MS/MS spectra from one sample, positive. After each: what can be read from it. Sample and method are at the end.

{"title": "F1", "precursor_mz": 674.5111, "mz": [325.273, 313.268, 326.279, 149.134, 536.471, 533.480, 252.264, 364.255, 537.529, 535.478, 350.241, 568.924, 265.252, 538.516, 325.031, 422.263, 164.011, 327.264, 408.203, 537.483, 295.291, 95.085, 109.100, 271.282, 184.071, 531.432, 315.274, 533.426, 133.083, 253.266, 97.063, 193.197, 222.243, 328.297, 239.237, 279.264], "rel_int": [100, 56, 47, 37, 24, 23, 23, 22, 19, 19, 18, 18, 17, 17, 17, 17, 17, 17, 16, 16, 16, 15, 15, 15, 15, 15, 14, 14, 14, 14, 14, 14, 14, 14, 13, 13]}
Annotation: Tentatively the lipid PA O-34:3 (C37H69O7P, [M+NH4]+). It comes off at 506 s.

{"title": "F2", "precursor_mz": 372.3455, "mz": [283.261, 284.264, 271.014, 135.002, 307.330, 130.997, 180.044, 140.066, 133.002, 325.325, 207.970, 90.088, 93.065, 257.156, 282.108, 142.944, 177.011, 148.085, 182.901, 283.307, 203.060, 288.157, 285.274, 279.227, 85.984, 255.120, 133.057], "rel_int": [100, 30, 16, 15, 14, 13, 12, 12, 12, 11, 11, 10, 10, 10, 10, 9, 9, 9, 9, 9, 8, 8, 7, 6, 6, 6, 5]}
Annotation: Ion formula probably C22H46NO3+. Some main peaks are unassigned, so the spectrum may be mixed. It comes off at 446 s.

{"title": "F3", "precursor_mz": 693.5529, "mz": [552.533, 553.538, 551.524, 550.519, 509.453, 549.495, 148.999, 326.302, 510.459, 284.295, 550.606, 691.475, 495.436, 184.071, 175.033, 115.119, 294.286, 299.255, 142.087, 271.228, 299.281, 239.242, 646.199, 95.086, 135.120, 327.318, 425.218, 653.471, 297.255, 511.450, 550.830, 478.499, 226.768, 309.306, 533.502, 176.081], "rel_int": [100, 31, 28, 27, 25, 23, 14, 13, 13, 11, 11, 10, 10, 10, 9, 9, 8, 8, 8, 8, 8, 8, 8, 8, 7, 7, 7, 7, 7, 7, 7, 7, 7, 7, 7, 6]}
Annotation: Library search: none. Formula: undetermined. Losses from the precursor: C2H8NO4P to 552.533. By mass alone: 95.086 C7H11+. It comes off at 500 s.

{"title": "F4", "precursor_mz": 268.1028, "mz": [136.061, 131.004, 110.070, 111.071, 129.104, 119.037, 120.079, 135.900, 98.056, 82.980, 121.086, 130.002, 100.075, 137.058, 152.096, 84.047, 86.957, 83.061, 149.008, 93.045], "rel_int": [100, 32, 23, 14, 12, 12, 11, 8, 8, 8, 8, 8, 8, 7, 7, 7, 7, 6, 6, 5], "annotation": ["C5H6N5+", "", "C5H8N3+", "", "", "", "C8H10N+", "", "", "", "", "", "C5H10NO+", "", "", "", "", "C4H7N2+", "", "C5H5N2+"]}
Annotation: [M+H]+ of C10H13N5O4; a weak lead is Adenosine, Nc1ncnc2c1ncn2C1OC(CO)C(O)C1O or something close to it. Estimated probability 0.63. It comes off at 37 s.
Ranked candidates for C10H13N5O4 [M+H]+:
  Adenosine, Nc1ncnc2c1ncn2C1OC(CO)C(O)C1O: 0.34
  something else: 0.66

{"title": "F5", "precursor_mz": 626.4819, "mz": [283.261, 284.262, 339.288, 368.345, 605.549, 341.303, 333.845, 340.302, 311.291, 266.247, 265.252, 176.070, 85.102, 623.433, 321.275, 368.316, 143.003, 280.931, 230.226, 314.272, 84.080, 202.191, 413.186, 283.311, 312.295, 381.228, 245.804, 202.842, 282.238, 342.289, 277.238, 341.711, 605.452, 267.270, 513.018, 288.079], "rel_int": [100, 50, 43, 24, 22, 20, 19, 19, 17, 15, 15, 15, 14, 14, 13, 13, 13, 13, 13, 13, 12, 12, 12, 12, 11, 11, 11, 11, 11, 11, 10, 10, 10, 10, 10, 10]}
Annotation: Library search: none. Formula: undetermined. By mass alone: 85.102 C6H13+, 84.080 C5H10N+. It comes off at 528 s.

{"title": "F6", "precursor_mz": 702.5404, "mz": [325.270, 184.077, 135.117, 339.287, 280.295, 378.280, 266.279, 564.548, 326.274, 163.161, 139.111, 340.303, 563.529, 233.225, 111.118, 164.011, 325.342, 134.025, 285.229, 523.504, 658.475, 700.539, 121.101, 522.454, 107.088, 389.202, 292.272, 353.299, 124.995, 291.288, 569.962, 376.251, 80.105, 83.084, 95.081, 164.928], "rel_int": [100, 20, 18, 18, 12, 11, 10, 10, 10, 10, 9, 9, 9, 9, 9, 9, 9, 8, 8, 8, 8, 8, 8, 8, 8, 8, 8, 8, 8, 8, 8, 7, 7, 7, 7, 7], "annotation": ["C20H37O3+", "", "C10H15+", "C21H39O3+", "", "C26H36NO+", "", "", "", "", "C9H15O+", "", "", "C17H29+", "C8H15+", "C4H7NO4P+", "", "", "", "C34H67O3+", "C36H69NO7P+ (loss of C3H8)", "", "C9H13+", "", "", "", "", "", "", "", "", "", "", "", "", ""]}
Annotation: Ion formula probably C39H77NO7P+. Estimated probability 0.89. It comes off at 519 s.

{"title": "F7", "precursor_mz": 646.4798, "mz": [271.224, 509.457, 325.274, 508.512, 285.243, 297.239, 299.258, 298.245, 133.104, 272.230, 628.467, 326.275, 207.079, 376.256, 95.103, 155.008, 321.171, 219.204, 489.537, 135.062, 136.122, 248.025, 262.862, 216.203, 109.098, 291.260, 123.111, 123.129, 274.181, 304.007, 138.057, 192.183, 233.210, 270.281, 273.227, 311.291], "rel_int": [100, 69, 57, 26, 21, 20, 20, 19, 18, 17, 17, 16, 15, 15, 14, 14, 14, 13, 13, 13, 13, 13, 13, 12, 12, 12, 11, 11, 11, 11, 11, 11, 11, 11, 11, 11], "annotation": ["C16H31O3+", "C32H61O4+", "C20H37O3+", "", "C17H33O3+", "C18H33O3+", "C18H35O3+", "", "", "", "C35H67NO6P+ (loss of H2O)", "", "C15H11O+", "", "", "", "", "", "", "", "", "", "", "", "", "", "", "", "C17H24NO2+", "", "", "", "C13H29O3+", "", "", "C20H39O2+"]}
Annotation: Ion formula probably C35H69NO7P+. Estimated probability 0.58. It comes off at 527 s.

{"title": "F8", "precursor_mz": 400.3779, "mz": [311.295, 312.296, 314.277, 310.832, 111.115, 191.009, 137.054, 125.095, 270.792, 98.106, 205.099, 283.255, 297.259, 184.073, 313.292, 101.058, 176.065, 400.377, 181.094, 162.051, 243.231, 270.877, 309.684, 188.848, 317.269, 248.198, 312.173, 236.874, 309.205], "rel_int": [100, 34, 13, 9, 7, 7, 7, 6, 6, 6, 5, 5, 5, 5, 5, 4, 4, 4, 4, 4, 4, 4, 4, 4, 3, 3, 3, 3, 3], "annotation": ["C20H39O2+ (loss of C4H11NO)", "", "", "", "", "", "", "C8H13O+", "", "", "", "", "", "", "", "", "", "C24H50NO3+ (precursor)", "", "", "C15H31O2+", "", "", "", "", "", "", "", ""]}
Annotation: Ion formula probably C24H50NO3+. Estimated probability 0.90. It comes off at 494 s.

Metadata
Species named by the depositors: Homo sapiens
Acquired on: maXis
Preparation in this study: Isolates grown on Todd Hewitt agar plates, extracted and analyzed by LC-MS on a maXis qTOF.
Medium: Todd Hewitt agar
Material: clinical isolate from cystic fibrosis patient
Title: CF Strains Todd Hewitt Agar
Keywords: Cystic fibrosis, bacterial isolates
